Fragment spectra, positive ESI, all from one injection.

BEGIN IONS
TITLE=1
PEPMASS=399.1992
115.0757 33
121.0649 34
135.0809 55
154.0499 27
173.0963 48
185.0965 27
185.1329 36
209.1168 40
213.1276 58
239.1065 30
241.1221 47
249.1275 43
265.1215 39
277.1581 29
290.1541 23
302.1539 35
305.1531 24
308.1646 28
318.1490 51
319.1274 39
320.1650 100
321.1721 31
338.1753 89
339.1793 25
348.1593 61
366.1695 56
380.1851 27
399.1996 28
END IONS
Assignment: By mass alone: 135.0809 C9H11O+, 115.0757 C6H11O2+. RT = 9.3 min

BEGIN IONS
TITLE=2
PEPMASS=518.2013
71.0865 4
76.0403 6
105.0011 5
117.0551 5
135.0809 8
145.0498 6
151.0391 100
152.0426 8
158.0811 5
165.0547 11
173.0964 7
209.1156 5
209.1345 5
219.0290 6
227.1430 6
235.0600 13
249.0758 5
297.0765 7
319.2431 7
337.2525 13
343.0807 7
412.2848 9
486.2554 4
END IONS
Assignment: By mass alone: 135.0809 C9H11O+, 117.0551 C5H9O3+, 76.0403 C2H6NO2+. RT = 9.3 min

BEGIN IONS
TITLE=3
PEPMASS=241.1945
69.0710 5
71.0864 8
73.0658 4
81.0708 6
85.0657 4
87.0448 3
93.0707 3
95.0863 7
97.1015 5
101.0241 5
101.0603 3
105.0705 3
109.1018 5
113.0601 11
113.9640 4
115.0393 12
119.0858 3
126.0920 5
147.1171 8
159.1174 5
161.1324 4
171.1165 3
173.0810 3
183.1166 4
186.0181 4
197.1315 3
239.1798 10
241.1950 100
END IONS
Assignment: By mass alone: 171.1165 C13H15+, 161.1324 C12H17+, 159.1174 C12H15+, 147.1171 C11H15+, 119.0858 C9H11+, 109.1018 C8H13+, 105.0705 C8H9+, 97.1015 C7H13+, 95.0863 C7H11+, 93.0707 C7H9+, 81.0708 C6H9+, 71.0864 C5H11+. RT = 9.4 min

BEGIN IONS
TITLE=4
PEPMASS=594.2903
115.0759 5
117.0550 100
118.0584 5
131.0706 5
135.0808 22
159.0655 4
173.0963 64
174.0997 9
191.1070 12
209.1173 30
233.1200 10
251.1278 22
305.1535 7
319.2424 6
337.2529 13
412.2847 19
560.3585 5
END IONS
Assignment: [M+NH4]+ of C30H40O11; a weak lead is CC(=O)OCC(O)COc1ccc(C(C)(C)c2ccc(OCC(COC(C)=O)OCC(O)COC(C)=O)cc2)cc1 or something close to it. Likely class: Benzene and substituted derivatives. (p = 0.50). RT = 9.4 min.
Fragment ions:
- 115.0759 C6H11O2+
- 117.0550 C5H9O3+
- 131.0706 C6H11O3+
- 135.0808 C9H11O+
- 159.0655 C7H11O4+
- 173.0963 C12H13O+
- 191.1070 C12H15O2+
- 209.1173 C12H17O3+
- 251.1278 C14H19O4+
- 305.1535 C21H21O2+
- 319.2424 C24H31+
- 337.2529 C24H33O+
- 412.2847 C26H38NO3+

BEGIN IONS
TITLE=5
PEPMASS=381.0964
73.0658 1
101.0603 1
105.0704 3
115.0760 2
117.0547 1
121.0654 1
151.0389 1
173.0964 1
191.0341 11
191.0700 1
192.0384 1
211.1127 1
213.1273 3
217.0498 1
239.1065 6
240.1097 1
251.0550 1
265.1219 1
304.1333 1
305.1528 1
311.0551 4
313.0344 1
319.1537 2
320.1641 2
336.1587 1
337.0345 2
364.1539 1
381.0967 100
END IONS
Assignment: Tentative composition C21H17O7+. (p = 0.82). RT = 9.5 min.
Fragment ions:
- 101.0603 C5H9O2+
- 105.0704 C8H9+
- 117.0547 C5H9O3+
- 121.0654 C8H9O+
- 151.0389 C8H7O3+
- 191.0341 C10H7O4+
- 191.0700 C11H11O3+
- 217.0498 C12H9O4+
- 251.0550 C12H11O6+
- 265.1219 C18H17O2+
- 311.0551 C17H11O6+ (C4H6O lost)
- 313.0344 C16H9O7+ (C5H8 lost)
- 381.0967 precursor

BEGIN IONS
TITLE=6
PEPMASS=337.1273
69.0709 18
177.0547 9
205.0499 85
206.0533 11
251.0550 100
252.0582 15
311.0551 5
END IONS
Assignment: Ion C17H21O7+, likely [M+H]+ of C17H20O7; structure open. (p = 0.81). RT = 9.5 min.
Fragment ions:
- 69.0709 C5H9+
- 177.0547 C10H9O3+
- 205.0499 C11H9O4+
- 251.0550 C12H11O6+ (C5H10O lost)

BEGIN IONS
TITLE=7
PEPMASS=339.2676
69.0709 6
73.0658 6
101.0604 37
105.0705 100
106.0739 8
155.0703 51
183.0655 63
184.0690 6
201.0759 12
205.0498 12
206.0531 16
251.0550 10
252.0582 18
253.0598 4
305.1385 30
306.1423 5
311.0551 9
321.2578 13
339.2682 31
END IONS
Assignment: Ion formula C24H35O+; adduct and structure open. May be an in-source fragment. Much of the strong signal is not assigned to this ion. RT = 9.5 min

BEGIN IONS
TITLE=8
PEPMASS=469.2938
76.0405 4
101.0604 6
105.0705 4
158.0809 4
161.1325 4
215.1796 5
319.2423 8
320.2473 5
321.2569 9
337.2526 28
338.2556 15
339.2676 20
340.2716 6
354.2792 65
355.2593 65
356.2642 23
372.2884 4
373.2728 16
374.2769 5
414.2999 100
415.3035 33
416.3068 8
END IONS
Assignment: Losses from the precursor: C5H8O4 to 337.2526. By mass alone: 101.0604 C5H9O2+. RT = 9.5 min

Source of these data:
Sample origin: Fusarium fujikuroi
Acquired on: Q Exactive
Treatment: conditioned medium of R. solanacearum GMI1000 (ralsolamycin producer)
Material: culture extract
Medium: low-nitrogen ICI medium (6 mM NH4NO3)
Title: Fusarium
Repository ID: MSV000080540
